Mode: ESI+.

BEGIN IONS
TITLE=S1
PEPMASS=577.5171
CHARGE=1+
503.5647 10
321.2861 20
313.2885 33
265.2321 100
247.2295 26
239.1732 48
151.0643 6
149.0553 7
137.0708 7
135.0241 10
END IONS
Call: Best ion formula, uncertain: C37H69O4+. This scan alone may not settle the call. Some main peaks are unassigned, so the spectrum may be mixed. RT = 61.3 min

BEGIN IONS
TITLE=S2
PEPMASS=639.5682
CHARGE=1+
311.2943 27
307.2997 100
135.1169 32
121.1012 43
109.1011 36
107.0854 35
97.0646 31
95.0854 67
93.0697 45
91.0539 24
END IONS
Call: Best ion formula, uncertain: C43H75O3+. RT = 60.2 min.
Peak assignments: 311.2943 = C20H39O2+; 307.2997 = C21H39O+; 135.1169 = C10H15+; 121.1012 = C9H13+; 109.1011 = C8H13+; 107.0854 = C8H11+; 97.0646 = C6H9O+; 95.0854 = C7H11+; 93.0697 = C7H9+; 91.0539 = C7H7+

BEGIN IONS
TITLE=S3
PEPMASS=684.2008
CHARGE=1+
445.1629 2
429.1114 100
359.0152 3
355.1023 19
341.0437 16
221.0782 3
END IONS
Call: Likely siloxane background ion. This scan alone may not settle the call. RT = 61.2 min

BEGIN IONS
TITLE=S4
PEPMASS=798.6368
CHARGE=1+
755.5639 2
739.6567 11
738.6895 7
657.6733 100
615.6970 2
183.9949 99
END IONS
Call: Best ion formula, uncertain: C46H89NO7P+. This scan alone may not settle the call. RT = 60.1 min

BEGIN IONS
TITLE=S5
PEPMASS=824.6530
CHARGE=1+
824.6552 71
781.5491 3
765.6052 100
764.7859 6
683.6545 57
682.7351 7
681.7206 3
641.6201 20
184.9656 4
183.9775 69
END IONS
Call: Best ion formula, uncertain: C48H91NO7P+. This scan alone may not settle the call. RT = 59.8 min.
Peak assignments: 824.6552 = precursor; 765.6052 = C45H84NO6P+•; 641.6201 = C44H81O2+ (loss of C4H10NO5P)

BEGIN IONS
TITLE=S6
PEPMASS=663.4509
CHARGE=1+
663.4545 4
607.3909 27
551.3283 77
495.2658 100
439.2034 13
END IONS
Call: Likely Tris(2,4-di-tert-butylphenyl)phosphate, CC(C)(C)c1ccc(OP(=O)(Oc2ccc(C(C)(C)C)cc2C(C)(C)C)Oc2ccc(C(C)(C)C)cc2C(C)(C)C)c(C(C)(C)C)c1 or a close isomer (C42H63O4P, [M+H]+). RT = 60.8 min.
Peak assignments: 663.4545 = precursor; 607.3909 = C38H56O4P+ (loss of C4H8); 551.3283 = C34H48O4P+ (loss of C8H16); 495.2658 = C30H40O4P+ (loss of C12H24); 439.2034 = C26H32O4P+
Candidates for C42H63O4P [M+H]+, with the chance of each: Tris(2,4-di-tert-butylphenyl)phosphate, CC(C)(C)c1ccc(OP(=O)(Oc2ccc(C(C)(C)C)cc2C(C)(C)C)Oc2ccc(C(C)(C)C)cc2C(C)(C)C)c(C(C)(C)C)c1 (40%); tris(3,5-ditert-butylphenyl) phosphate, CC(C)(C)c1cc(OP(=O)(Oc2cc(C(C)(C)C)cc(C(C)(C)C)c2)Oc2cc(C(C)(C)C)cc(C(C)(C)C)c2)cc(C(C)(C)C)c1 (4%); not listed (56%)

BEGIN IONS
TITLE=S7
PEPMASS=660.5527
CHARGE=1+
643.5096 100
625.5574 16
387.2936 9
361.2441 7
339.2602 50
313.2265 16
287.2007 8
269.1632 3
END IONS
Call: Best ion formula, uncertain: C41H74NO5+. This scan alone may not settle the call. Some main peaks are unassigned, so the spectrum may be mixed. RT = 59.4 min

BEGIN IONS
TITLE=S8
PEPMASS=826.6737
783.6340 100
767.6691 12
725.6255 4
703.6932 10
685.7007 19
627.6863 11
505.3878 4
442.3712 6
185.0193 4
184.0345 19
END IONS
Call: Tentatively the lipid HexCer 42:1;O4 (C48H93NO10, [M+H-H2O]+). This scan alone may not settle the call. RT = 60.4 min.
Peak assignments: 783.6340 = C46H87O9+ (loss of C2H5N); 725.6255 = C44H85O7+ (loss of C4H7NO2)

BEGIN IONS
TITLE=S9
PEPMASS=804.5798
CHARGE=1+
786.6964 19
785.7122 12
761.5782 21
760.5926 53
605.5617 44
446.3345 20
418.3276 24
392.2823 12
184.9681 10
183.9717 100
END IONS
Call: Precursor loses HNCO to 761.5782, CO2 to 760.5926. RT = 59.7 min

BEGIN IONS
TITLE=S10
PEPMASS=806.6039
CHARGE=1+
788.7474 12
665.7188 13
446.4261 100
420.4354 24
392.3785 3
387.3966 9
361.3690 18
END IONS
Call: Best ion formula, uncertain: C47H85NO7P+. RT = 61.0 min

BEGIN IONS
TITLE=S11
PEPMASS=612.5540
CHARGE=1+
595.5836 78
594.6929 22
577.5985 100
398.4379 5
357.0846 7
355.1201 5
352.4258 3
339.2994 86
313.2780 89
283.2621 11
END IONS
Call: Composition C37H74NO5+; not identified further. Some main peaks are unassigned, so the spectrum may be mixed. RT = 61.1 min

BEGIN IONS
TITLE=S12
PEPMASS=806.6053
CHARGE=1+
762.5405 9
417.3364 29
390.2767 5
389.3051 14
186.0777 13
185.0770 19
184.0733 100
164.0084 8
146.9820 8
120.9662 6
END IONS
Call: Best ion formula, uncertain: C47H85NO7P+. This scan alone may not settle the call. RT = 60.1 min.
Peak assignments: 762.5405 = C44H77NO7P+ (loss of C3H8); 417.3364 = C27H45O3+; 390.2767 = C20H41NO4P+; 389.3051 = C25H41O3+; 184.0733 = C5H15NO4P+

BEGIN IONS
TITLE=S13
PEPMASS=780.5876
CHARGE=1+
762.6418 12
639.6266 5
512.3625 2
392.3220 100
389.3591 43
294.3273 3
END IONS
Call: Best ion formula, uncertain: C45H83NO7P+. Likely class: Glycerophospholipids. RT = 60.1 min

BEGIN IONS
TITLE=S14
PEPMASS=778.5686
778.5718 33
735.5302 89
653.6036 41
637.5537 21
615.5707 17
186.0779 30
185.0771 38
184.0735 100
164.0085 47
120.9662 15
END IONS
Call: Best ion formula, uncertain: C43H82NNaO7P+. RT = 60.9 min.
Peak assignments: 778.5718 = precursor; 735.5302 = C41H77NaO7P+ (loss of C2H5N); 164.0085 = C2H8NNaO4P+

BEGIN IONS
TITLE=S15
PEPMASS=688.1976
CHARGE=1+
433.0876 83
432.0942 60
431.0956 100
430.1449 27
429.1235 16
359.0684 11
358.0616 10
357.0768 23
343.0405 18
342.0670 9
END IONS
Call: Tentative formulas, best first: C29H39NO16P+ (score 0.17, explains 95%). RT = 61.3 min

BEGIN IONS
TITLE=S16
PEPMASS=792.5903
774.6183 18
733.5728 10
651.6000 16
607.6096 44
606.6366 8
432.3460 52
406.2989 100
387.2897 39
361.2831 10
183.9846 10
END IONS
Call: Best ion formula, uncertain: C46H83NO7P+. This scan alone may not settle the call. RT = 59.8 min.
Peak assignments: 432.3460 = C27H46NO3+; 387.2897 = C25H39O3+

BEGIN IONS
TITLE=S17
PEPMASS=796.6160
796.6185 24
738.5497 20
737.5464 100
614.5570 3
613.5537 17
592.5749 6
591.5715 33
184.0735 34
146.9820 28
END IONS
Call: Best ion formula, uncertain: C44H88NNaO7P+. Likely class: Glycerophospholipids. RT = 60.7 min.
Peak assignments: 796.6185 = precursor; 737.5464 = C41H79NaO7P+ (loss of C3H9N); 146.9820 = C2H5NaO4P+

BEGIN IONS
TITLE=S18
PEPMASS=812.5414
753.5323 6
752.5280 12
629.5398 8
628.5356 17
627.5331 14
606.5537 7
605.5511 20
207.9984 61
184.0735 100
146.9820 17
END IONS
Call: Likely the lipid PS 38:4 (C44H78NO10P, [M+H]+). RT = 60.0 min.
Peak assignments: 627.5331 = C41H71O4+ (loss of C3H8NO6P); 605.5511 = C39H73O4+; 184.0735 = C5H15NO4P+

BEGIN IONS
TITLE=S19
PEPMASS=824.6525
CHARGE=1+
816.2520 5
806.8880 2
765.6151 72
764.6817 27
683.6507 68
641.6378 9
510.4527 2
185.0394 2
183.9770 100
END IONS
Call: Best ion formula, uncertain: C48H91NO7P+. This scan alone may not settle the call. RT = 60.9 min.
Peak assignments: 765.6151 = C46H86O6P+ (loss of C2H5NO)

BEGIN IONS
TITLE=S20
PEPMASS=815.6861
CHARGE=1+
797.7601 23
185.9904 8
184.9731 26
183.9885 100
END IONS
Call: Best ion formula, uncertain: C47H94N2O6P+. The selected precursor is its M+2 isotope peak. RT = 60.6 min

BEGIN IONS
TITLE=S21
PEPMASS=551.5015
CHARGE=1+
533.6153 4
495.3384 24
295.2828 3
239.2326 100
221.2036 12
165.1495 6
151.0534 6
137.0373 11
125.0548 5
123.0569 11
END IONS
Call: Best ion formula, uncertain: C35H67O4+. This scan alone may not settle the call. Some main peaks are unassigned, so the spectrum may be mixed. RT = 61.0 min

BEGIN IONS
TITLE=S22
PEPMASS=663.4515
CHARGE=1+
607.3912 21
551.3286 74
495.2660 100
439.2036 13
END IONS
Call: Likely Tris(2,4-di-tert-butylphenyl)phosphate, CC(C)(C)c1ccc(OP(=O)(Oc2ccc(C(C)(C)C)cc2C(C)(C)C)Oc2ccc(C(C)(C)C)cc2C(C)(C)C)c(C(C)(C)C)c1 or a close isomer (C42H63O4P, [M+H]+). Likely class: Organic phosphoric acids and derivatives. RT = 59.8 min.
Peak assignments: 607.3912 = C38H56O4P+ (loss of C4H8); 551.3286 = C34H48O4P+ (loss of C8H16); 495.2660 = C30H40O4P+ (loss of C12H24); 439.2036 = C26H32O4P+
Candidates for C42H63O4P [M+H]+, with the chance of each: Tris(2,4-di-tert-butylphenyl)phosphate, CC(C)(C)c1ccc(OP(=O)(Oc2ccc(C(C)(C)C)cc2C(C)(C)C)Oc2ccc(C(C)(C)C)cc2C(C)(C)C)c(C(C)(C)C)c1 (40%); tris(3,5-ditert-butylphenyl) phosphate, CC(C)(C)c1cc(OP(=O)(Oc2cc(C(C)(C)C)cc(C(C)(C)C)c2)Oc2cc(C(C)(C)C)cc(C(C)(C)C)c2)cc(C(C)(C)C)c1 (4%); not listed (56%)

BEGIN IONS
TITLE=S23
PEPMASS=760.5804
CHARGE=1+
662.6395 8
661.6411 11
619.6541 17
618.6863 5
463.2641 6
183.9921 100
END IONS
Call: Best ion formula, uncertain: C42H83NO8P+. This scan alone may not settle the call. RT = 61.0 min.
Peak assignments: 183.9921 = C7H5O4P+•

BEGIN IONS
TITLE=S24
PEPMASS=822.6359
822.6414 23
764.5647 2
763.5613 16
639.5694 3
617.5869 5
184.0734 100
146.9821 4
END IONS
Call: Ion C48H89NO7P+, likely [M+H]+ of C48H88NO7P; structure open. Likely class: Glycerophospholipids. This scan alone may not settle the call. RT = 60.7 min.
Peak assignments: 822.6414 = precursor; 763.5613 = C45H80O7P+ (loss of C3H9N); 617.5869 = C41H77O3+; 184.0734 = C5H15NO4P+

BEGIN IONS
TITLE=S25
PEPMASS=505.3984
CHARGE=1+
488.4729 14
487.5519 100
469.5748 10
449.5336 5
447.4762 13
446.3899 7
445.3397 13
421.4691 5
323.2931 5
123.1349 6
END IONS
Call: Best ion formula, uncertain: C30H53N2O4+. This scan alone may not settle the call. RT = 59.7 min

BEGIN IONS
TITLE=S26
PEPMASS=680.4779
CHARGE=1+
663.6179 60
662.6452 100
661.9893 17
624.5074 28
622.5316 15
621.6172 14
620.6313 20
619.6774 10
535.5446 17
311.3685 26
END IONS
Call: Best ion formula, uncertain: C42H67NO4P+. Another ion of the same compound would help confirm this. RT = 59.8 min

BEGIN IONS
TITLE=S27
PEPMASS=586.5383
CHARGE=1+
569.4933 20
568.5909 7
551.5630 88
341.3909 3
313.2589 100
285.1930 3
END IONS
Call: Best ion formula, uncertain: C35H72NO5+. This scan alone may not settle the call. Some main peaks are unassigned, so the spectrum may be mixed. RT = 61.0 min

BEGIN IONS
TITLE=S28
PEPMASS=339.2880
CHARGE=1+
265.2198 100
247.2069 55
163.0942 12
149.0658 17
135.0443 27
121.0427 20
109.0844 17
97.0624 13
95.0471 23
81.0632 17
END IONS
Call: Composition C21H39O3+; not identified further. This scan alone may not settle the call. Some main peaks are unassigned, so the spectrum may be mixed. RT = 61.3 min

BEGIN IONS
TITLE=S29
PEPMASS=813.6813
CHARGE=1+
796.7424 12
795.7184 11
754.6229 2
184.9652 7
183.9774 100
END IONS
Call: Best ion formula, uncertain: C47H94N2O6P+. This scan alone may not settle the call. Some main peaks are unassigned, so the spectrum may be mixed. RT = 61.0 min

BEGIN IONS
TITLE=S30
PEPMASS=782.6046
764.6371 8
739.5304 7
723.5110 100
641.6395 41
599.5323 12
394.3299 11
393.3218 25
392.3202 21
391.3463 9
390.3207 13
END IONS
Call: Best ion formula, uncertain: C45H85NO7P+. This scan alone may not settle the call. RT = 59.9 min

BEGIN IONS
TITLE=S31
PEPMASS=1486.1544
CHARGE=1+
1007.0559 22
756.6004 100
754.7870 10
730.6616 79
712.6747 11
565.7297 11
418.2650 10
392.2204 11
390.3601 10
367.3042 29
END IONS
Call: Best ion formula, uncertain: C82H164N2NaO14P2+. Another ion of the same compound would help confirm this. Some main peaks are unassigned, so the spectrum may be mixed. RT = 60.6 min

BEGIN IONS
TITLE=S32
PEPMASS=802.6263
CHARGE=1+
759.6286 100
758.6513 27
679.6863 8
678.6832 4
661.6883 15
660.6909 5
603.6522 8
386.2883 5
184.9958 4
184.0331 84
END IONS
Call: Best ion formula, uncertain: C45H89NO8P+. This scan alone may not settle the call. RT = 59.6 min

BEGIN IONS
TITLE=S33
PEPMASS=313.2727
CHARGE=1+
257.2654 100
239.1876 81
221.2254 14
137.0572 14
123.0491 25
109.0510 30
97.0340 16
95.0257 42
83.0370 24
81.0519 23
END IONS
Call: Best ion formula, uncertain: C19H37O3+. Some main peaks are unassigned, so the spectrum may be mixed. RT = 61.1 min

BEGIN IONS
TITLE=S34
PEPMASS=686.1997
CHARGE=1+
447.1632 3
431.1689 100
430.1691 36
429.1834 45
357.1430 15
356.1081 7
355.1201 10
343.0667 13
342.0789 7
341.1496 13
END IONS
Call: Likely siloxane background ion. This scan alone may not settle the call. RT = 61.3 min

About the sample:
Organism: Homo sapiens
Instrument: LTQ Orbitrap Velos
Time: 0 hours
Method: lipidomics, positive mode
Treatment: icMERS-CoV infection
Material: Calu-3 2B4 cells
Dataset: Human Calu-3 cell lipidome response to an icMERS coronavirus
